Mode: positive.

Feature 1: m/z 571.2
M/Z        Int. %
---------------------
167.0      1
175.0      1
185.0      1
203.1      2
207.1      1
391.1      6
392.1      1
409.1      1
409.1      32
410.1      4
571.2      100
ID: [M+Na]+ of C23H32O15; probably Sibiricose A6, COc1cc(C=CC(=O)OC2C(O)C(CO)OC2(CO)OC2OC(CO)C(O)C(O)C2O)cc(OC)c1O or a near isomer. Likely class: Cinnamic acids and derivatives. Estimated probability 0.90. It comes off at 2.0 min.

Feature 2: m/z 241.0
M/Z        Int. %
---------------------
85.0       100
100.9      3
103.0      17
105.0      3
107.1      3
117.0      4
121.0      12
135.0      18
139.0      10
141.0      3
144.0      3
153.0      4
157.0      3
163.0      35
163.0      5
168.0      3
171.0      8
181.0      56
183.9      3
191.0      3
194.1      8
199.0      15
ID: Likely inorganic or metal-containing ion. Estimated probability 0.80. It comes off at 2.6 min.

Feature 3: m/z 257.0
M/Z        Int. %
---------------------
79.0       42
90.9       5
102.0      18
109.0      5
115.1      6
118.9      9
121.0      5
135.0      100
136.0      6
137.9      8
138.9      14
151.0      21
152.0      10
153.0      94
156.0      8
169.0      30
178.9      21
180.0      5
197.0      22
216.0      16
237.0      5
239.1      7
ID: Likely inorganic or metal-containing ion. Estimated probability 0.80. It comes off at 2.2 min.

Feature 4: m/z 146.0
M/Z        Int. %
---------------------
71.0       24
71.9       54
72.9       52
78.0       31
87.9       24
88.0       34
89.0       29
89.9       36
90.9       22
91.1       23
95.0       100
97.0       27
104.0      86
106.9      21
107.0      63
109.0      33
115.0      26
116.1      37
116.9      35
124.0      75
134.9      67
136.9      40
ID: Likely inorganic or metal-containing ion. This scan alone may not settle the call. Estimated probability 0.73. It comes off at 2.0 min.

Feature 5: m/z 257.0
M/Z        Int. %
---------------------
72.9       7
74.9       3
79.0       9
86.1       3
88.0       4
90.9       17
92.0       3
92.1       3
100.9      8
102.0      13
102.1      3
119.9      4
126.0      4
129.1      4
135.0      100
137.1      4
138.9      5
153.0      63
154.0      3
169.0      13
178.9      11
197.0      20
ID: Likely inorganic or metal-containing ion. Estimated probability 0.80. It comes off at 2.2 min.

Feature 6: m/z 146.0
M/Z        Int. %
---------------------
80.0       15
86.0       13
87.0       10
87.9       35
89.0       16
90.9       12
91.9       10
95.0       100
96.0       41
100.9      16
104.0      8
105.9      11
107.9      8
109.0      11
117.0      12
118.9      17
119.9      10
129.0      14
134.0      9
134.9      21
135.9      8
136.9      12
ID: Likely inorganic or metal-containing ion. This scan alone may not settle the call. Estimated probability 0.78. It comes off at 2.0 min.

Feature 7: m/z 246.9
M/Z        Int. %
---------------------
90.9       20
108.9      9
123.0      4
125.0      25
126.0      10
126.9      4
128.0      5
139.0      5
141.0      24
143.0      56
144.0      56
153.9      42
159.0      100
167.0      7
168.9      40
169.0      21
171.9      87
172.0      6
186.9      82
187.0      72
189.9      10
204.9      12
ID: Likely inorganic or metal-containing ion. This scan alone may not settle the call. Estimated probability 0.76. It comes off at 2.6 min.

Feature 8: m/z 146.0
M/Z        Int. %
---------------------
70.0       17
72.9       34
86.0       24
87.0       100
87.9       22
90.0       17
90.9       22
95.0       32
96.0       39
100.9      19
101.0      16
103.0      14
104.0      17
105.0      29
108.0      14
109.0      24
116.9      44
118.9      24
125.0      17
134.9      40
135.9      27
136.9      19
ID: Likely inorganic or metal-containing ion. This scan alone may not settle the call. Estimated probability 0.78. It comes off at 2.3 min.

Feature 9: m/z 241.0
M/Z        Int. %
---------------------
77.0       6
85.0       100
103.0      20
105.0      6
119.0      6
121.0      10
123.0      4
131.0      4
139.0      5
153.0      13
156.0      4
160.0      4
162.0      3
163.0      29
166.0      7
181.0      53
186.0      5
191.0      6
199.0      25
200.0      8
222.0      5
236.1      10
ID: Likely inorganic or metal-containing ion. This scan alone may not settle the call. Estimated probability 0.76. It comes off at 2.4 min.

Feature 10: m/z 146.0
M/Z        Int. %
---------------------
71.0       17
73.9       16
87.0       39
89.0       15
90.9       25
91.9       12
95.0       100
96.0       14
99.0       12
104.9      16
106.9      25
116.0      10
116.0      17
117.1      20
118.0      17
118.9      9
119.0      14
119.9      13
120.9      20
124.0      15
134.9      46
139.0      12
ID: Likely inorganic or metal-containing ion. This scan alone may not settle the call. Estimated probability 0.75. It comes off at 2.5 min.

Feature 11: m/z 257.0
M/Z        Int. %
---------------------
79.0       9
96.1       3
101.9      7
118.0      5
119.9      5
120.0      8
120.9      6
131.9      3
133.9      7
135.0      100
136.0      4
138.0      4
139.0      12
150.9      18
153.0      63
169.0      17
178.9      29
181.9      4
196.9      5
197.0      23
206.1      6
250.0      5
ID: Likely inorganic or metal-containing ion. Estimated probability 0.80. It comes off at 2.1 min.

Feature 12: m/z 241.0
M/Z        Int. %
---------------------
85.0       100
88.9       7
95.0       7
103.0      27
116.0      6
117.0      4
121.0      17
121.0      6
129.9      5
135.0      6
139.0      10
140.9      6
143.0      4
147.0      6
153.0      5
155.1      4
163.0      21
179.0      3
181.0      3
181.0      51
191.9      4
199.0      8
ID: Likely inorganic or metal-containing ion. Estimated probability 0.80. It comes off at 2.6 min.

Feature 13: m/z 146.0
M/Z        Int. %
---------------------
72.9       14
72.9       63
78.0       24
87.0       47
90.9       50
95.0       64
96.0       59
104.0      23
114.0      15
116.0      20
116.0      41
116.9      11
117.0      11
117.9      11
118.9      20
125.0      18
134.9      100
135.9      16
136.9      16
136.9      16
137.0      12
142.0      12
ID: Likely inorganic or metal-containing ion. This scan alone may not settle the call. Estimated probability 0.78. It comes off at 2.0 min.

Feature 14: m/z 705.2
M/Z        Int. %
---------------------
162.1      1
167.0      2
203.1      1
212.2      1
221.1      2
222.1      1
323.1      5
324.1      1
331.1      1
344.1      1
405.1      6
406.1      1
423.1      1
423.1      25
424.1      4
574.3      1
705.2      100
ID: [M+Na]+ of C31H38O17; a weak lead is COc1cc(C=CC(=O)OCC2OC(OC3(CO)OC(CO)C(O)C3OC(=O)c3ccc(O)cc3)C(O)C(O)C2O)cc(OC)c1OC or something close to it. Likely class: Cinnamic acids and derivatives. Estimated probability 0.53. It comes off at 2.5 min.
Candidates for C31H38O17 [M+Na]+, with the chance of each: Tenuifoliside A, COc1cc(C=CC(=O)OC2C(O)C(CO)OC2(CO)OC2OC(COC(=O)c3ccc(O)cc3)C(O)C(O)C2O)cc(OC)c1OC, p=0.29 | COc1cc(C=CC(=O)OCC2OC(OC3(CO)OC(CO)C(O)C3OC(=O)c3ccc(O)cc3)C(O)C(O)C2O)cc(OC)c1OC, p=0.11 | not listed, p=0.60

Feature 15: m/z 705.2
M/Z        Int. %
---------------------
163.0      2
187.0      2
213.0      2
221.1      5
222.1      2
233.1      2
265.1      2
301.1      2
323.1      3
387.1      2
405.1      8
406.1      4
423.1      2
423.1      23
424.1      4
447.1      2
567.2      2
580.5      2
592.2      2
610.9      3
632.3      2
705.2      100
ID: [M+Na]+ of C31H38O17; a weak lead is Tenuifoliside A, COc1cc(C=CC(=O)OC2C(O)C(CO)OC2(CO)OC2OC(COC(=O)c3ccc(O)cc3)C(O)C(O)C2O)cc(OC)c1OC or something close to it. Likely class: Cinnamic acids and derivatives. Estimated probability 0.55. It comes off at 2.6 min.
Candidates for C31H38O17 [M+Na]+, with the chance of each: Tenuifoliside A, COc1cc(C=CC(=O)OC2C(O)C(CO)OC2(CO)OC2OC(COC(=O)c3ccc(O)cc3)C(O)C(O)C2O)cc(OC)c1OC, p=0.55 | COc1cc(C=CC(=O)OCC2OC(OC3(CO)OC(CO)C(O)C3OC(=O)c3ccc(O)cc3)C(O)C(O)C2O)cc(OC)c1OC, p=0.28 | COc1cc(C=CC(=O)OC2C(O)C(CO)OC(OC3(CO)OC(COC(=O)c4ccc(O)cc4)C(O)C3O)C2O)cc(OC)c1OC, p=0.05 | not listed, p=0.12

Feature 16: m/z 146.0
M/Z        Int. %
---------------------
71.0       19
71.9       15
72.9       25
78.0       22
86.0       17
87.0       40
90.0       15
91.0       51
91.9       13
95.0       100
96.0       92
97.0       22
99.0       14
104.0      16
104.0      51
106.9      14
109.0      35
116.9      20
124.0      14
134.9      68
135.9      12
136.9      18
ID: Likely inorganic or metal-containing ion. This scan alone may not settle the call. Estimated probability 0.77. It comes off at 2.2 min.

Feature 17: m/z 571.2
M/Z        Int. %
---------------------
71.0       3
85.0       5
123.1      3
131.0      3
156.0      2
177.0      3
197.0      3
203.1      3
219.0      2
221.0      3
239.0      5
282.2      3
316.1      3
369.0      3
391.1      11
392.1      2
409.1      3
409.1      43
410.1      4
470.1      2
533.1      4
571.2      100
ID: [M+Na]+ of C23H32O15; a weak lead is Sibiricose A6, COc1cc(C=CC(=O)OC2C(O)C(CO)OC2(CO)OC2OC(CO)C(O)C(O)C2O)cc(OC)c1O or something close to it. Estimated probability 0.56. It comes off at 2.0 min.

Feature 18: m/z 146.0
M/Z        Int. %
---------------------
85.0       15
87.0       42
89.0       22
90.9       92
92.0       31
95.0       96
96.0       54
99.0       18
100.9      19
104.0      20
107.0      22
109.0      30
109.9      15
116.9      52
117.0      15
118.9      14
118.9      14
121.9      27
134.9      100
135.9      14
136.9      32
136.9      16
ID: Likely inorganic or metal-containing ion. This scan alone may not settle the call. Estimated probability 0.78. It comes off at 2.3 min.

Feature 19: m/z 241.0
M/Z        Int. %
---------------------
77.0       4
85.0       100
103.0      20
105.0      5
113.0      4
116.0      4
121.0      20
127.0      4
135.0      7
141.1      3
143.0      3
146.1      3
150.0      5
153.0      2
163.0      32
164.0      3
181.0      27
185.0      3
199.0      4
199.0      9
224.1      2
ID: Likely inorganic or metal-containing ion. Estimated probability 0.80. It comes off at 2.6 min.

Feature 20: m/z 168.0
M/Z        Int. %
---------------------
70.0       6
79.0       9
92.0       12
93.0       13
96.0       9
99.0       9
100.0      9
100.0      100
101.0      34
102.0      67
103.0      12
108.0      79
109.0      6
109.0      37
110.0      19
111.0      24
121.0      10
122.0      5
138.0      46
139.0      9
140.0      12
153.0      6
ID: Reads as magnesium adduct ion (MgC5H8N2OS+). Estimated probability 0.67. It comes off at 1.9 min.

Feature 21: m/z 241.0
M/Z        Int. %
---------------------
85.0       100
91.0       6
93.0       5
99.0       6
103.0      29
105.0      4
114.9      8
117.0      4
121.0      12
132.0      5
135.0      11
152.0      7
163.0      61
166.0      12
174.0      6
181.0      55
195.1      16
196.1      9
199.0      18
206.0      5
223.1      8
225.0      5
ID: Likely inorganic or metal-containing ion. Estimated probability 0.80. It comes off at 2.2 min.

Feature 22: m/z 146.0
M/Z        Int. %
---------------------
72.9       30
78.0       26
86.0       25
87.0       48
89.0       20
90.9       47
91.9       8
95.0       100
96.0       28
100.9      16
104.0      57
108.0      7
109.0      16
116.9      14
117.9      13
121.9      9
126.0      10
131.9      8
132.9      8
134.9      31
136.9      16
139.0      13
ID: Likely inorganic or metal-containing ion. This scan alone may not settle the call. Estimated probability 0.77. It comes off at 2.5 min.

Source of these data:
Acquired on: Maxis II HD Bruker q-TOF
Sample: run type: standard
Project: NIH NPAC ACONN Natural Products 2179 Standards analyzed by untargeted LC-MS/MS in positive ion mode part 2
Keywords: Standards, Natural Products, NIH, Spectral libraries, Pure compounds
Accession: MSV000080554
